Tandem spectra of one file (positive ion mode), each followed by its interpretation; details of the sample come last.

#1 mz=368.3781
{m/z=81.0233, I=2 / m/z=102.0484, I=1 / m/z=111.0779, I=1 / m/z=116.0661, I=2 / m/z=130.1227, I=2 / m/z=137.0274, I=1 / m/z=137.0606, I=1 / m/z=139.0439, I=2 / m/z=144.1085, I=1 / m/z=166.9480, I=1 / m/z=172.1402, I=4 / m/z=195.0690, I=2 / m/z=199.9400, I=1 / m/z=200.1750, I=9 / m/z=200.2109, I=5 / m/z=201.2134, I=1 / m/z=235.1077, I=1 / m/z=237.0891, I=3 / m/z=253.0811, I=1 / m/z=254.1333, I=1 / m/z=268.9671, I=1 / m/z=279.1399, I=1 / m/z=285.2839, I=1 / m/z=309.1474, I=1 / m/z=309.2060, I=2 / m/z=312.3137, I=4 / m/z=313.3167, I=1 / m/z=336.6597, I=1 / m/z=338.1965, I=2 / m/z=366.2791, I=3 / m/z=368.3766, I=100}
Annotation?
Mass differences fit C4H8 to 312.3137. By mass alone: 130.1227 C7H16NO+. No confident formula. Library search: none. Retention 5.2 min.

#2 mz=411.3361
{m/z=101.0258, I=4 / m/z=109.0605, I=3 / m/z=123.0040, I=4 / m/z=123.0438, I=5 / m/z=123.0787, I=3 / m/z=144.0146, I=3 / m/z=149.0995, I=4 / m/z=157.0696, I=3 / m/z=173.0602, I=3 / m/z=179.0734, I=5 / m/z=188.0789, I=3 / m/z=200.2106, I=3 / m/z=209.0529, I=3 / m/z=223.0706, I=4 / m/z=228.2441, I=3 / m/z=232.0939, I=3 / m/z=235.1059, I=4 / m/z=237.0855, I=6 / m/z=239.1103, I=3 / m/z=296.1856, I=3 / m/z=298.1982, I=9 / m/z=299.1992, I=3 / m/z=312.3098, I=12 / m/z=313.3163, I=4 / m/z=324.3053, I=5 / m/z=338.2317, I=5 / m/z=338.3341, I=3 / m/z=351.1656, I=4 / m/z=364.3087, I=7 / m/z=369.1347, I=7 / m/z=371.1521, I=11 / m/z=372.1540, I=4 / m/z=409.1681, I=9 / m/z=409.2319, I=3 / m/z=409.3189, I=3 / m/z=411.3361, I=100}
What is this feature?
No confident formula. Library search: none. Retention 4.5 min.

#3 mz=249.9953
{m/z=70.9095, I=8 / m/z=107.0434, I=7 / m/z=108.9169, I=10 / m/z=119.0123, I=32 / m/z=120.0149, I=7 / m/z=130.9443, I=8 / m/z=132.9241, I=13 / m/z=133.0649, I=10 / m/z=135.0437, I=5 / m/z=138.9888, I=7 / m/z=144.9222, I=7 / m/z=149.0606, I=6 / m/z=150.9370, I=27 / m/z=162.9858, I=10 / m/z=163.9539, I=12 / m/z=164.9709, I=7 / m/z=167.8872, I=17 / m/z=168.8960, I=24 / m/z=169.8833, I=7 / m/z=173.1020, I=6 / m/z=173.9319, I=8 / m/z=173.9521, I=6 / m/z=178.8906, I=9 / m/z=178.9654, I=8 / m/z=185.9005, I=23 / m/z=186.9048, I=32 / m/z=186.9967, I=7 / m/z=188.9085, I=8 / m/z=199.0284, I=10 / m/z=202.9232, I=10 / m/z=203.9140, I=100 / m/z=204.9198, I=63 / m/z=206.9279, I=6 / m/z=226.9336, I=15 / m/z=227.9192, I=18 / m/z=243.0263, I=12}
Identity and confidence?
Reads as inorganic or metal-containing ion. Retention 9.6 min.

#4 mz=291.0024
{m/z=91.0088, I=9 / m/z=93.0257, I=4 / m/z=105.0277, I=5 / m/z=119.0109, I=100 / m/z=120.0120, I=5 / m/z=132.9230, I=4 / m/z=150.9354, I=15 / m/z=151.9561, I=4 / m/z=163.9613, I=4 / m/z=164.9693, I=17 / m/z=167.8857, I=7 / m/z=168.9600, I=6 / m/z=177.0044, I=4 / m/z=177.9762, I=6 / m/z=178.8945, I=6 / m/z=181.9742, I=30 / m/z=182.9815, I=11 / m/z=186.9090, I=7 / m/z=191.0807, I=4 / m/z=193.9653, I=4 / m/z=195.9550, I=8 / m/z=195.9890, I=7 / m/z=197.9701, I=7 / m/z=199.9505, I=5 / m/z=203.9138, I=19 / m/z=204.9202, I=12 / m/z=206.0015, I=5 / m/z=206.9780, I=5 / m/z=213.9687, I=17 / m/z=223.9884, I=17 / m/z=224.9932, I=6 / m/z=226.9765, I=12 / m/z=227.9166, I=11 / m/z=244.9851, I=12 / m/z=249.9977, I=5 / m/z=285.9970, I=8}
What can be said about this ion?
Reads as inorganic or metal-containing ion. Retention 9.7 min.

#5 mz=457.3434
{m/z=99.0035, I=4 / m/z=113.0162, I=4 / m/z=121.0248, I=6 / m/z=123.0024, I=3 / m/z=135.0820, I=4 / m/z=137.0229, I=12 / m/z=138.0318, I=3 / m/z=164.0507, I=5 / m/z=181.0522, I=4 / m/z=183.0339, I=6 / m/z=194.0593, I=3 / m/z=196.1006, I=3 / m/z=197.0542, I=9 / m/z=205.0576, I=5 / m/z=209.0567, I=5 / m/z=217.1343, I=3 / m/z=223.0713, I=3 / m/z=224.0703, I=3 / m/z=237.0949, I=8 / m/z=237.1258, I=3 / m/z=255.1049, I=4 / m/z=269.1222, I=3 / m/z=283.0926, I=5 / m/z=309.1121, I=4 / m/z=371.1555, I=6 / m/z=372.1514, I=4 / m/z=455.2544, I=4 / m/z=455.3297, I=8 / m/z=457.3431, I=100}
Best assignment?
Best ion formula, uncertain: C28H45N2O3+. A better scan would help confirm this. Retention 6.0 min.

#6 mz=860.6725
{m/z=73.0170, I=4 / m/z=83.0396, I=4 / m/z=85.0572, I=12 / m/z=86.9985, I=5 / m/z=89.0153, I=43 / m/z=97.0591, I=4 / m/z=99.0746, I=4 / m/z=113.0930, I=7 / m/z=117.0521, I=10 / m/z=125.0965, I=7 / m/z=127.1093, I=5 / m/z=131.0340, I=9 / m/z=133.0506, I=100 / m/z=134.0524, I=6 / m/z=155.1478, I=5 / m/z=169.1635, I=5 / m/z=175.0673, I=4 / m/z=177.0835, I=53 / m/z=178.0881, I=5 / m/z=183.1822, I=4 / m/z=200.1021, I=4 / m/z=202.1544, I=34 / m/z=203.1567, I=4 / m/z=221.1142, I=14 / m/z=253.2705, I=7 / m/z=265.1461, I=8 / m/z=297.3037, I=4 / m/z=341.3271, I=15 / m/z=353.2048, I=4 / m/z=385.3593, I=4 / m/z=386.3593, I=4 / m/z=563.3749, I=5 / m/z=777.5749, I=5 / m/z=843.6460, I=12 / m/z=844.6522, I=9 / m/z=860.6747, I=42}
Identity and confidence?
Mass differences fit NH3 to 843.6460. By mass alone: 133.0506 C6H5N4+, 131.0340 C5H7O4+, 125.0965 C8H13O+. No confident formula. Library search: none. Retention 4.5 min.

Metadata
Organism or sample type: Pseudo-nitzschia multistriata
Instrument: impact HD
Preparation in this study: Cells dried and extracted with methanol; supernatants extracted by C18 solid phase extraction and eluted with methanol. UPLC Kinetex C18 column, Bruker Maxis Impact Q-TOF, ESI positive mode.
Extract: methanol; C18 solid phase extraction
Material: culture supernatant (exometabolome)
Study: Pseudo-nitzschia multistriata
Keywords: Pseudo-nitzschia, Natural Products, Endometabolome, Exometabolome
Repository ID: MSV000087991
